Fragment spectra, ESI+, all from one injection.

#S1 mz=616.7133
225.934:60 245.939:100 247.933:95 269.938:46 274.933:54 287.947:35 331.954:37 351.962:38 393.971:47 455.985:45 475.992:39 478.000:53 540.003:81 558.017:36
Likely inorganic or metal-containing ion. A better scan would help confirm this. Elutes at 4.6 min.

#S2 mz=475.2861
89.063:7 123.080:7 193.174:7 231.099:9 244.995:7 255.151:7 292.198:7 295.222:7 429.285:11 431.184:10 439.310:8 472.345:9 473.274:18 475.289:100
Neutral losses: HCl to 439.310, C6H12O6 to 295.222. Elutes at 4.7 min.

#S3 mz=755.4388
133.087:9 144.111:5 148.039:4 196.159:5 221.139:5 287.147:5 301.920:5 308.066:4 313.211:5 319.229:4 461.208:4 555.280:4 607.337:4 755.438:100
Tentative composition C34H68NaO16+. Another ion of the same compound would help confirm this. Elutes at 4.5 min.

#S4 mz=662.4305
89.062:10 124.083:9 133.088:31 143.107:100[C8H15O2+] 177.114:12[C11H15NO+•] 298.087:8 379.298:7 429.117:10 532.640:8 645.409:25 659.290:9 659.414:9 660.377:11 662.433:95[C30H64NO14+ precursor]
Tentative composition C30H64NO14+. Elutes at 4.4 min.

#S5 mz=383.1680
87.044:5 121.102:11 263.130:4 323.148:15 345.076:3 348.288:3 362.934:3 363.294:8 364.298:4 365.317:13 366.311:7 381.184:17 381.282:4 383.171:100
By mass alone: 121.102 C9H13+, 87.044 C4H7O2+. Elutes at 4.6 min.

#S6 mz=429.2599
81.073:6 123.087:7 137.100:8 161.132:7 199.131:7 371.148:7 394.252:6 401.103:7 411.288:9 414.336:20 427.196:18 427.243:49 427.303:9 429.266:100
By mass alone: 161.132 C12H17+. Elutes at 4.4 min.

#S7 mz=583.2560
89.065:12 90.066:12 130.033:13 204.096:17 225.183:20 241.182:51[C17H23N+•] 279.118:19[C22H15+] 297.124:60[C17H17N2O3+] 298.128:19 356.176:11[C23H22N3O+] 415.233:11 426.169:13[C27H24NO4+] 462.301:11 583.253:100[C33H35N4O6+ precursor]
C33H35N4O6+; most likely C33H34N4O6 as [M+H]+. No structure assigned. A better scan would help confirm this. Elutes at 4.7 min.

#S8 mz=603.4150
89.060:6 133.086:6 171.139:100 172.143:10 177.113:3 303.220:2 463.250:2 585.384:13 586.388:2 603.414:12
By mass alone: 89.060 C4H9O2+. Elutes at 5.0 min.

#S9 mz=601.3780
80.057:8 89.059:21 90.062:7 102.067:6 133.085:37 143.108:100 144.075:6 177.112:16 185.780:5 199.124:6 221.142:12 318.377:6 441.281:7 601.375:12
Tentative composition C28H57O13+. A better scan would help confirm this. Elutes at 4.4 min.

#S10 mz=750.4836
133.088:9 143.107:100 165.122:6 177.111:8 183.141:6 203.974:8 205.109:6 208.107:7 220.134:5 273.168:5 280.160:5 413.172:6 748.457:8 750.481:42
Tentative composition C34H72NO16+. A better scan would help confirm this. Elutes at 4.5 min.

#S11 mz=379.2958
81.072:11 128.059:7 147.082:9 151.075:10[C9H11O2+] 163.073:23 203.041:7 203.111:6 255.176:17 273.182:8 290.212:12[C18H28NO2+] 344.260:22[C22H34NO2+] 361.286:100[C22H37N2O2+] 362.290:22 379.295:99[C22H39N2O3+ precursor]
C22H39N2O3+; most likely C22H38N2O3 as [M+H]+. No structure assigned. A better scan would help confirm this. Elutes at 4.4 min.

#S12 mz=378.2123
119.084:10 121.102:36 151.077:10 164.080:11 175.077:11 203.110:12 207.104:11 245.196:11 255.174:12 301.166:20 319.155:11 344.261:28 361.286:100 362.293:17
Tentative composition C17H32NO8+. A better scan would help confirm this. Much of the strong signal is not assigned to this ion. Elutes at 4.6 min.

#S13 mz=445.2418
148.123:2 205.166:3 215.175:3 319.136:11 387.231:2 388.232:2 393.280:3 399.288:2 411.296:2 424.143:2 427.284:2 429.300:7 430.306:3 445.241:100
Tentative composition C20H38NaO9+. A better scan would help confirm this. Elutes at 5.0 min.

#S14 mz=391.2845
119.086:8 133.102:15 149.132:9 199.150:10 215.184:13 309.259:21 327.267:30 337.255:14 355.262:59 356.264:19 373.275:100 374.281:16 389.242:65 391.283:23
The ion is C24H39O4+. A better scan would help confirm this. Elutes at 4.9 min.

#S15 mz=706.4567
89.061:34 129.070:12[C10H9+] 131.071:16[C6H11O3+] 133.086:30 143.107:97[C8H15O2+] 144.112:18 177.113:31[C11H15NO+•] 230.108:12[C18H14+•] 519.679:11 591.338:12 689.434:14[C32H65O15+] 703.395:24 704.902:13 706.453:100[C32H68NO15+ precursor]
Tentative composition C32H68NO15+. A better scan would help confirm this. Elutes at 4.4 min.

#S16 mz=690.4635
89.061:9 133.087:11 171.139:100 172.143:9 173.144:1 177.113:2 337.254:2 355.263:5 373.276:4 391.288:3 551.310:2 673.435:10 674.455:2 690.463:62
The ion is C32H68NO14+. A better scan would help confirm this. Elutes at 5.0 min.

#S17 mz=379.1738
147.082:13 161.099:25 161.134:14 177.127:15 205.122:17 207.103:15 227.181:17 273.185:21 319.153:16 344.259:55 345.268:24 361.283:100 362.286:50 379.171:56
Tentative composition C20H27O7+. A better scan would help confirm this. Elutes at 4.6 min.

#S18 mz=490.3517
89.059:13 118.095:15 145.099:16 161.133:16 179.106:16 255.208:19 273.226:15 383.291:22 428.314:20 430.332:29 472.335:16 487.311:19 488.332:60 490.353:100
Tentative composition C29H48NO5+. Elutes at 4.7 min.

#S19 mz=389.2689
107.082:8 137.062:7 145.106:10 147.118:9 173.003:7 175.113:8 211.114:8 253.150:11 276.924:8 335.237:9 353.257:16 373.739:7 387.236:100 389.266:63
Tentative composition C24H37O4+. Much of the strong signal is not assigned to this ion. Elutes at 4.8 min.

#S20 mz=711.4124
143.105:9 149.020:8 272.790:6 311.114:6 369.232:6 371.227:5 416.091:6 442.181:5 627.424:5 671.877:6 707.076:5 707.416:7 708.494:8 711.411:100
Tentative composition C32H64NaO15+. Another ion of the same compound would help confirm this. Elutes at 4.5 min.

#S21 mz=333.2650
95.085:14[C7H11+] 97.105:13 109.108:13 111.081:14[C7H11O+] 113.099:17 123.121:10 139.115:13 173.106:12 187.144:9 251.243:11 261.223:17 279.231:100[C18H31O2+] 280.238:17 317.200:9
C18H37O5+; most likely C18H36O5 as [M+H]+. No structure assigned. A better scan would help confirm this. Elutes at 4.8 min.

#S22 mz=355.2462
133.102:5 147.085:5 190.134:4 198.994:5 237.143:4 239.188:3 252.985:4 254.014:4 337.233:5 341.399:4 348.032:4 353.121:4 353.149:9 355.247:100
Tentative composition C18H36NaO5+. Another ion of the same compound would help confirm this. Elutes at 4.8 min.

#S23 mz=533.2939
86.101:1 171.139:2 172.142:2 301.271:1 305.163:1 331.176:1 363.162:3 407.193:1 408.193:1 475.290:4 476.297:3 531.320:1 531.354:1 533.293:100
Tentative composition C24H46NaO11+. Elutes at 5.0 min.

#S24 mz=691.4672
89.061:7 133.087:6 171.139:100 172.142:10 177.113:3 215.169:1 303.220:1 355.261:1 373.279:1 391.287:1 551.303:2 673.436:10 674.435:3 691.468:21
Tentative composition C32H68NO14+. The selected precursor is its M+1 isotope peak. Elutes at 5.0 min.

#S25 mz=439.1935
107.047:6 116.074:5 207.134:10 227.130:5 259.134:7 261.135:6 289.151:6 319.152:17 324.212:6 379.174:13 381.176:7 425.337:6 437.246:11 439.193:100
The ion is C20H32NaO9+. A better scan would help confirm this. Elutes at 4.6 min.

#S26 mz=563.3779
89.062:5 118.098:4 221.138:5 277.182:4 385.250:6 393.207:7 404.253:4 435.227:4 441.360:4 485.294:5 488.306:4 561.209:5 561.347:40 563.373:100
The ion is C27H56NaO10+. Another ion of the same compound would help confirm this. Elutes at 4.7 min.

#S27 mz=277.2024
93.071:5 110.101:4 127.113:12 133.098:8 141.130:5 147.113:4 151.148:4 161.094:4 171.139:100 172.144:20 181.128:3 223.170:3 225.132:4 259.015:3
Tentative composition C14H29O5+. A better scan would help confirm this. Elutes at 4.8 min.

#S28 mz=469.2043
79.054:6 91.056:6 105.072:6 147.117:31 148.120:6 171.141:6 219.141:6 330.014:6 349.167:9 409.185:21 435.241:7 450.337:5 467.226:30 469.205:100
Tentative composition C21H34NaO10+. A better scan would help confirm this. Elutes at 4.9 min.

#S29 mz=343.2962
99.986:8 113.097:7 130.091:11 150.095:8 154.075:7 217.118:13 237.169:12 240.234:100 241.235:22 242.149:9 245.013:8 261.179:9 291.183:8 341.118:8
Tentative composition C19H39N2O3+. Elutes at 4.7 min.

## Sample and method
Organism: Homo sapiens
Instrument: maXis impact HD
Study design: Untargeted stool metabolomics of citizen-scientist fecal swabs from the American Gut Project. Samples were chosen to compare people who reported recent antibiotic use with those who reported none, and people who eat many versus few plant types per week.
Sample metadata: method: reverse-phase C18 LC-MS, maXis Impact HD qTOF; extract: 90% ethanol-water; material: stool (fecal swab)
Dataset: American Gut Phase 1 - Metabolomics
